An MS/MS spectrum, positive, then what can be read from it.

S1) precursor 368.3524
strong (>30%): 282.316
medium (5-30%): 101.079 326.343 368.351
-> Best ion formula, uncertain: C23H46NO2+. Eluted at 420 s. Energy setting: 25.

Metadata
Sample origin: Homo sapiens
Mass spectrometer: Thermo Q Exactive Orbitrap
Medium: DMEM with 10% fetal bovine serum
Method: positive ion mode
Genotype: STBD1 knockdown (shSTBD1)
Material: renal cancer cells
Extract: methanol-chloroform lipid extraction
Strain: RCC4
Dataset: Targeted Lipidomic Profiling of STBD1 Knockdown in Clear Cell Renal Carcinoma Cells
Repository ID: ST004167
